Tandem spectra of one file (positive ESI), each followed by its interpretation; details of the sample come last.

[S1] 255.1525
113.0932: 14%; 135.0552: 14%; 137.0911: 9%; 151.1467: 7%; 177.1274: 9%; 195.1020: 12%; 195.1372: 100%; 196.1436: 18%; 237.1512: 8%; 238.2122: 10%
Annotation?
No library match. Candidate ion formulas, none certain: C14H24O2P+ 0.11. It comes off at 4.5 min.

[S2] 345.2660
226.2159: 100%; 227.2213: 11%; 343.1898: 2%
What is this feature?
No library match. Candidate ion formulas, none certain: C20H33N4O+ 0.31. It comes off at 4.5 min.

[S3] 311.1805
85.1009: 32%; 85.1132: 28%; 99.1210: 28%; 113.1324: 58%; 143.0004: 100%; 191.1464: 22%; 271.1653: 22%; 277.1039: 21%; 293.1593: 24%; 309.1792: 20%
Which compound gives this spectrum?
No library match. No formula scored well. Fragments with one fitting formula: 113.1324 C8H17+, 85.1009 C6H13+. It comes off at 5.8 min.

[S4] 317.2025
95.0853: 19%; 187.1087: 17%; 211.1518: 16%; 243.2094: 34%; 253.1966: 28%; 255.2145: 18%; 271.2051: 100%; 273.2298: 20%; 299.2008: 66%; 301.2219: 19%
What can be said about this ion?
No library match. No formula scored well. It comes off at 5.6 min.

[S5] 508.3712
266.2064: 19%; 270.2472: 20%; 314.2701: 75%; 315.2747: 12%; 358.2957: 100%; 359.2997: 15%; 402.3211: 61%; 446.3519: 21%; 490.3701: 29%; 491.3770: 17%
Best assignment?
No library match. Candidate ion formulas, none certain: C26H55NO6P+ 0.08. It comes off at 5.4 min.

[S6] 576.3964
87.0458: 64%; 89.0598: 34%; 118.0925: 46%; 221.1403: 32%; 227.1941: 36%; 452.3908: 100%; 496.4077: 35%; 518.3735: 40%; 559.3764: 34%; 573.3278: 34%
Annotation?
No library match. No formula scored well. Fragments with one fitting formula: 89.0598 C4H9O2+, 87.0458 C4H7O2+. Often a marker: 89.0598 (polyethylene glycol unit); isomers are possible. It comes off at 6.2 min.

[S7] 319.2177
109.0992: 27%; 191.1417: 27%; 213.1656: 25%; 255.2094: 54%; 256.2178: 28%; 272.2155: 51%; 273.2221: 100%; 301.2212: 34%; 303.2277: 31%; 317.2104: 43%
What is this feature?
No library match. No formula scored well. It comes off at 5.9 min.

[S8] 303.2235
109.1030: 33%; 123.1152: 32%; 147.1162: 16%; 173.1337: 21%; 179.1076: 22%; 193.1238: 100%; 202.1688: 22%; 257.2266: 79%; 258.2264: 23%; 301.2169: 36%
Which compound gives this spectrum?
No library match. No formula scored well. Fragments with one fitting formula: 109.1030 C8H13+. It comes off at 5.9 min.

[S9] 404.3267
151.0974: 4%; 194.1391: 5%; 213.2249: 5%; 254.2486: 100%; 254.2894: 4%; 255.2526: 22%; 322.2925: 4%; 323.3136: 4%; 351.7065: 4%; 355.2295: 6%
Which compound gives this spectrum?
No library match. Candidate ion formulas, none certain: C24H42N3O2+ 0.09. It comes off at 6.1 min.

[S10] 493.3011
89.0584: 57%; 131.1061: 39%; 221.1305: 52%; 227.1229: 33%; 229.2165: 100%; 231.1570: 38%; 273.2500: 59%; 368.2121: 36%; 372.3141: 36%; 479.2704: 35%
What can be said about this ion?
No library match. No formula scored well. Fragments with one fitting formula: 89.0584 C4H9O2+. Often a marker: 89.0584 (polyethylene glycol unit); isomers are possible. It comes off at 6.2 min.

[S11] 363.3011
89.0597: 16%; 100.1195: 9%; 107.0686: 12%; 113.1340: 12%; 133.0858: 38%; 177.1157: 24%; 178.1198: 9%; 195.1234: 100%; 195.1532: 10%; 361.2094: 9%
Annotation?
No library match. No formula scored well. Fragments with one fitting formula: 113.1340 C8H17+, 107.0686 C4H11O3+, 89.0597 C4H9O2+. Often a marker: 89.0597 (polyethylene glycol unit); isomers are possible. It comes off at 6.1 min.

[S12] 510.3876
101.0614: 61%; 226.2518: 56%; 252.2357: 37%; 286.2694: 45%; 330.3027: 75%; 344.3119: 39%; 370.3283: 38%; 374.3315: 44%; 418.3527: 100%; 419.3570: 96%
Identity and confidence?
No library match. No formula scored well. Fragments with one fitting formula: 101.0614 C5H9O2+. It comes off at 4.9 min.

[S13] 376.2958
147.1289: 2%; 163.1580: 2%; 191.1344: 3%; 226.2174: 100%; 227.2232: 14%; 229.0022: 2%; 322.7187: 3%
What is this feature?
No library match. Candidate ion formulas, none certain: C22H38N3O2+ 0.14. It comes off at 5.4 min.

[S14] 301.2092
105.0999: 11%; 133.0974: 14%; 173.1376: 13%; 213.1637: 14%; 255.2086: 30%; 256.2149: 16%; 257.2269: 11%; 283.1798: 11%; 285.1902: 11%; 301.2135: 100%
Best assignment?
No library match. No formula scored well. It comes off at 5.3 min.

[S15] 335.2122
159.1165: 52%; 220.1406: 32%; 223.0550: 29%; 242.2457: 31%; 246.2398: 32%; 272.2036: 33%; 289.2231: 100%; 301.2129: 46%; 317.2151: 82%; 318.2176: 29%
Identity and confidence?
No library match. No formula scored well. It comes off at 4.7 min.

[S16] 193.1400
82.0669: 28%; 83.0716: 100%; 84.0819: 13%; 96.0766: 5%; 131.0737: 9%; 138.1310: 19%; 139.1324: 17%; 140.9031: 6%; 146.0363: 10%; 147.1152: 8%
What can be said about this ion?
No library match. No formula scored well. It comes off at 4.7 min.

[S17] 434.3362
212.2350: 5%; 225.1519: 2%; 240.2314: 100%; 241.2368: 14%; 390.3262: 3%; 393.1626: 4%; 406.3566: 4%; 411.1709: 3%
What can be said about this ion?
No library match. Candidate ion formulas, none certain: C25H44N3O3+ 0.39; C30H44NO+ 0.12. It comes off at 6.0 min.

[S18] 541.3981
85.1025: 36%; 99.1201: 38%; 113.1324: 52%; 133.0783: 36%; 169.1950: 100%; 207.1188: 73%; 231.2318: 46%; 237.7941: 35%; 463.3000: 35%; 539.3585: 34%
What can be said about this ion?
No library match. No formula scored well. Fragments with one fitting formula: 169.1950 C12H25+, 113.1324 C8H17+, 85.1025 C6H13+. It comes off at 5.8 min.

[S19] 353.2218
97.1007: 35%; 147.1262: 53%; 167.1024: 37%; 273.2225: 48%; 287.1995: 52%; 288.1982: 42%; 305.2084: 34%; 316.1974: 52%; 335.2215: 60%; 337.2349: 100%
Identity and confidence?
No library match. No formula scored well. Fragments with one fitting formula: 97.1007 C7H13+. It comes off at 5.0 min.

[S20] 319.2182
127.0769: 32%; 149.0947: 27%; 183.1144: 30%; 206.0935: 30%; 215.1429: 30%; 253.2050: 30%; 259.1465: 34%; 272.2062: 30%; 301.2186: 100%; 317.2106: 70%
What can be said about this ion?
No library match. No formula scored well. Fragments with one fitting formula: 127.0769 C7H11O2+. It comes off at 5.0 min.

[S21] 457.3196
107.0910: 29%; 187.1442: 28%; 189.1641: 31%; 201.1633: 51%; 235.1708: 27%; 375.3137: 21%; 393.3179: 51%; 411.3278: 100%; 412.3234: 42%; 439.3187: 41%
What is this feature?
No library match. No formula scored well. It comes off at 5.5 min.

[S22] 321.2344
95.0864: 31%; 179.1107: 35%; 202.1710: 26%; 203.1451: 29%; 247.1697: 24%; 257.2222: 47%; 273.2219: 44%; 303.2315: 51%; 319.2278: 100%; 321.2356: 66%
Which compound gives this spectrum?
Tentative composition C20H31O3+. The selected precursor is its M+2 isotope peak. It comes off at 5.9 min.

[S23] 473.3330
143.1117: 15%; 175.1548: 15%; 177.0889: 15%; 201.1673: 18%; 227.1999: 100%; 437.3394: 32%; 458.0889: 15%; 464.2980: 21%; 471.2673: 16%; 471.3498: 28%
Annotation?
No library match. No formula scored well. It comes off at 6.3 min.

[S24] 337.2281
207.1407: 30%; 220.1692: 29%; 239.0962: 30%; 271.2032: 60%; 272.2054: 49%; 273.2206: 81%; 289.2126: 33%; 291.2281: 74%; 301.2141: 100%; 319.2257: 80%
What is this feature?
Tentative composition C20H31O4+. The selected precursor is its M+2 isotope peak. It comes off at 5.1 min.

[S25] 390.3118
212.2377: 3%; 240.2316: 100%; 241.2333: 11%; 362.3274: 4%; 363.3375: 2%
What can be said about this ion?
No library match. Candidate ion formulas, none certain: C23H40N3O2+ 0.20. It comes off at 6.0 min.

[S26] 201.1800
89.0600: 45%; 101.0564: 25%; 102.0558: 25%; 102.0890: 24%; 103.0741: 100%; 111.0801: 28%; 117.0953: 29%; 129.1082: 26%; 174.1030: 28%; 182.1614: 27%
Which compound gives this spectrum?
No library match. No formula scored well. It comes off at 6.3 min.

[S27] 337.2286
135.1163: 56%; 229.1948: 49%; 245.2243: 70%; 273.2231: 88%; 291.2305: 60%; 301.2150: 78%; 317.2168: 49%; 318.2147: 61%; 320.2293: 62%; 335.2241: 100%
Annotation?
Tentative composition C20H31O4+. The selected precursor is its M+2 isotope peak. It comes off at 4.8 min.

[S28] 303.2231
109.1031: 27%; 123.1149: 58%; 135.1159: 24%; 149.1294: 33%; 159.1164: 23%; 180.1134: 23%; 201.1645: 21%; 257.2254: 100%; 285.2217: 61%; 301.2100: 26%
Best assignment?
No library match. No formula scored well. It comes off at 5.4 min.

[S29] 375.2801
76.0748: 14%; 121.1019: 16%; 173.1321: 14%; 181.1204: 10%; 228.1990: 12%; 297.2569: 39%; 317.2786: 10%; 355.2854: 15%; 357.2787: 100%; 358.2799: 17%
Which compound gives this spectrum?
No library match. No formula scored well. Fragments with one fitting formula: 121.1019 C9H13+, 76.0748 C3H10NO+. It comes off at 6.3 min.

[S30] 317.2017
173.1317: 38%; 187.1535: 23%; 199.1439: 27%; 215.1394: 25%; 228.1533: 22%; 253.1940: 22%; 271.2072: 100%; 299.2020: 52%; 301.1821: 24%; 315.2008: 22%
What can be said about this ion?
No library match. No formula scored well. It comes off at 4.9 min.

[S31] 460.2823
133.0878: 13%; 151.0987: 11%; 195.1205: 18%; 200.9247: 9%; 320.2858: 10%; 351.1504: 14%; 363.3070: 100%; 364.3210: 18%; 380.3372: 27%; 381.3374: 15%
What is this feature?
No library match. No formula scored well. It comes off at 6.2 min.

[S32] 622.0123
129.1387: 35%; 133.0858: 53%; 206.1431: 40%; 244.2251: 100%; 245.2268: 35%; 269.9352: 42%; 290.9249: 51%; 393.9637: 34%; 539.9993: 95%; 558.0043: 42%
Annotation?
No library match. No formula scored well. Fragments with one fitting formula: 129.1387 C7H17N2+. It comes off at 5.3 min.

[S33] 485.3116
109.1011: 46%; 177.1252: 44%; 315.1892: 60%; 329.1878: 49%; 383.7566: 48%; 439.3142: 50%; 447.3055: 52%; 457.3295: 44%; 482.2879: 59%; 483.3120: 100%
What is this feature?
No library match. No formula scored well. It comes off at 5.5 min.

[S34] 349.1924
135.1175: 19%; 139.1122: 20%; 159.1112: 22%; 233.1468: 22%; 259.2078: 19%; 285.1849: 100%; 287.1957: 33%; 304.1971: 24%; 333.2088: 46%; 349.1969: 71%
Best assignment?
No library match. No formula scored well. Fragments with one fitting formula: 135.1175 C10H15+. It comes off at 4.6 min.

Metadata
Source: Homo sapiens
MS platform: maXis
Preparation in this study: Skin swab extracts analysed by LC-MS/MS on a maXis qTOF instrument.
Material: skin swab extract
Project: skin swabs
